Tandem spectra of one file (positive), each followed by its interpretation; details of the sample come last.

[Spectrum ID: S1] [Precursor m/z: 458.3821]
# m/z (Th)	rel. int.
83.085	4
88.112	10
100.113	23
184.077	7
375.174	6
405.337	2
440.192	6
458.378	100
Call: Tentative formulas, best first: C26H52NO5+ 0.63. Assuming C26H52NO5+: assigned ions: 405.337 C26H45O3+, 100.113 C6H14N+, 88.112 C5H14N+, 83.085 C6H11+. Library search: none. Elutes at 0.8 min.

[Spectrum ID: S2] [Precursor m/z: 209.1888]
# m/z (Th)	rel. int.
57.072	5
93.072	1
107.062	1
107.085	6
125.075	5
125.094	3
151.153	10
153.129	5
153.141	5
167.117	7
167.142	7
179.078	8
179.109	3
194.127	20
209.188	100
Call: Best ion formula, uncertain: C14H25O+. Another ion of the same compound would help confirm this. Elutes at 0.8 min.

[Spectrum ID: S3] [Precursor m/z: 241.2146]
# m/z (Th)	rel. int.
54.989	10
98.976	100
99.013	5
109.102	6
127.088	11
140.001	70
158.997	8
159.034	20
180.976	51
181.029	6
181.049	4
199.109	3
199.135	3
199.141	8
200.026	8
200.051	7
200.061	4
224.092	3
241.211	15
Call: No formula scored well. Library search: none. Elutes at 0.8 min.

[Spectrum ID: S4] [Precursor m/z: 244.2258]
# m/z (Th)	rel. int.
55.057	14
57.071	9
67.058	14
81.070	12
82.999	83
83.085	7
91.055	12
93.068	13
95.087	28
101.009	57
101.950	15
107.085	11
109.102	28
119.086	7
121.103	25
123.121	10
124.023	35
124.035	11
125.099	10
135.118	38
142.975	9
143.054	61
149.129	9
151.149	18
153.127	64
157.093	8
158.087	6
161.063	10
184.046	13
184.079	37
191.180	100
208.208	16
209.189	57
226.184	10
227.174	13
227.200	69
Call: The ion is C14H30NO2+. Elutes at 0.8 min.

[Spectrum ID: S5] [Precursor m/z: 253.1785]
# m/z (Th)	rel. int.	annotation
57.072	10
58.072	4
81.073	7
97.030	14	C5H5O2+
113.064	5
116.966	5
123.046	9
125.098	10
126.060	5
127.075	4	C7H11O2+
129.070	3
141.055	34	C7H9O3+
147.112	3
151.112	23	C10H15O+
169.100	3
179.105	21	C11H15O2+
193.160	10
195.030	10
195.120	7
197.118	81	C11H17O3+
207.100	7
217.168	7
235.225	14
236.115	4
236.171	3
253.178	100	C15H25O3+ (precursor)
Call: Best ion formula, uncertain: C15H25O3+. Another ion of the same compound would help confirm this. (p = 0.87). Elutes at 0.8 min.

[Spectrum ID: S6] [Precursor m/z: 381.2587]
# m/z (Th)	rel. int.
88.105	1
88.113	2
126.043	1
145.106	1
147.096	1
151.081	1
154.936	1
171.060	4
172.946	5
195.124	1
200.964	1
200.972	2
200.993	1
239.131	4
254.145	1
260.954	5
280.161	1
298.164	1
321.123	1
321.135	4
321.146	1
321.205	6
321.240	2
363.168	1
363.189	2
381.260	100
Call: Best ion formula, uncertain: C20H38NaO5+. Another ion of the same compound would help confirm this. Elutes at 0.9 min.

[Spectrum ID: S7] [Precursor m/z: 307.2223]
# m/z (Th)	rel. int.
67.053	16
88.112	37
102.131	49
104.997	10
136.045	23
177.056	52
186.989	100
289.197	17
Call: Best ion formula, uncertain: C19H31O3+. A better scan would help confirm this. Elutes at 0.9 min.

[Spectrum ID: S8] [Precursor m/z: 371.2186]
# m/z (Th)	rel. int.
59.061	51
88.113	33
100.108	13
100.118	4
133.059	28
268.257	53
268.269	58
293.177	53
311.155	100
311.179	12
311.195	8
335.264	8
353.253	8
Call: Low-mass fragments fit 88.113 C5H14N+, 59.061 C2H7N2+. No formula scored well. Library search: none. Elutes at 0.9 min.

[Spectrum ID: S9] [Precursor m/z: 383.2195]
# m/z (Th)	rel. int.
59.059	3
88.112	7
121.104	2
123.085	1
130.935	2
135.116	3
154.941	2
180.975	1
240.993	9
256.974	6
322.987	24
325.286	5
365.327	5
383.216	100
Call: Low-mass fragments fit 88.112 C5H14N+, 59.059 C2H7N2+. No formula scored well. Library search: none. Elutes at 0.9 min.

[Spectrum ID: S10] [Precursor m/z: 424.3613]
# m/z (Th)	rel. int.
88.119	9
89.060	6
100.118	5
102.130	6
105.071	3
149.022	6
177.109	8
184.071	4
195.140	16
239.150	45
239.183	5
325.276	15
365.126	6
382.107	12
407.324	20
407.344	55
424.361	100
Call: The ion is C22H50NO6+. A better scan would help confirm this. Elutes at 0.9 min.

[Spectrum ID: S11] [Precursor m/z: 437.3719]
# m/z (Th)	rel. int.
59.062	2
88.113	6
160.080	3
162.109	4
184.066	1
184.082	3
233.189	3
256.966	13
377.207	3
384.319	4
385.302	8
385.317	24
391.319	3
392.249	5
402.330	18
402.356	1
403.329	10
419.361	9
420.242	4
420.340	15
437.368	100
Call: Precursor loses H2O to 419.361. Low-mass fragments fit 59.062 C2H7N2+. No formula scored well. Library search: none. Elutes at 0.9 min.

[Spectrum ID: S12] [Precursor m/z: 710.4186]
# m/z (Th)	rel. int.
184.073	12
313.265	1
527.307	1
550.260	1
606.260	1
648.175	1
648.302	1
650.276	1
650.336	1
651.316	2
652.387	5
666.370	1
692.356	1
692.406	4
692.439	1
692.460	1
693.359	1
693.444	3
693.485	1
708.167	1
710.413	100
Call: Tentative formulas, best first: C34H65NO12P+ 0.63. The first would be C34H64NO12P as [M+H]+. Assuming C34H65NO12P+: assigned ions: 692.406 C34H63NO11P+, 652.387 C31H59NO11P+. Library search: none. Elutes at 1.0 min.

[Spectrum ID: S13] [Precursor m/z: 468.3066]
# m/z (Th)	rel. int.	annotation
86.096	1
89.056	1
104.104	4
104.112	2
104.127	1
124.996	1
133.082	2
166.062	2	C5H13NO3P+
184.072	22
283.171	15
283.199	2
285.244	2	C17H33O3+
385.202	1
391.233	1
391.858	2
415.335	2
450.296	16	C22H45NO6P+
451.351	2
451.364	4
463.224	3
468.303	100	C22H47NO7P+ (precursor)
Call: The ion is C22H47NO7P+. Class: Glycerophospholipids. A better scan would help confirm this. (p = 0.97). Elutes at 1.1 min.

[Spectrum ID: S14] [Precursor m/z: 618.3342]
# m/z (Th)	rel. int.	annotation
86.098	1
146.986	1
184.071	2
313.274	1
431.138	1
435.270	13
435.310	2
441.239	2	C21H39NaO6P+
441.262	1
459.256	1
477.304	1
518.307	1
559.262	22	C25H45NaO10P+
600.307	1
618.331	100	C28H54NNaO10P+ (precursor)
Call: A weak lead: PC 20:1;O2, C28H54NO10P, [M+Na]+. (p = 0.53). Elutes at 1.1 min.

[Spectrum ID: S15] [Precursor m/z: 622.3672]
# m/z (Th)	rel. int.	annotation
125.003	1
184.072	18
277.205	1
481.293	1	C23H46O8P+
481.323	2
501.177	1
561.192	1
562.210	1
604.332	1
605.424	2
620.360	1
622.365	100	C30H57NO10P+ (precursor)
Call: A weak lead: PC 22:2;O2, C30H56NO10P, [M+H]+. (p = 0.61). Elutes at 1.1 min.

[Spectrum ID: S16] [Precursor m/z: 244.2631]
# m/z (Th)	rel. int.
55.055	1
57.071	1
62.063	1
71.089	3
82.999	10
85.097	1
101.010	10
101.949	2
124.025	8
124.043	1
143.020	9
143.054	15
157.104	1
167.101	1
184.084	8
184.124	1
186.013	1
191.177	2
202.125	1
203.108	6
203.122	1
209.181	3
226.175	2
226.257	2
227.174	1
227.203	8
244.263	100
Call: Low-mass fragments fit 57.071 C4H9+. No formula scored well. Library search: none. Elutes at 1.1 min.

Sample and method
Organism: Mus musculus
Study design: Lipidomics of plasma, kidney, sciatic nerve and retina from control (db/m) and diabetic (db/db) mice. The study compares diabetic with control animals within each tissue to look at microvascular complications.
Genotype: db/m
Health: control
Material: kidney
Enos background: +/+
Project: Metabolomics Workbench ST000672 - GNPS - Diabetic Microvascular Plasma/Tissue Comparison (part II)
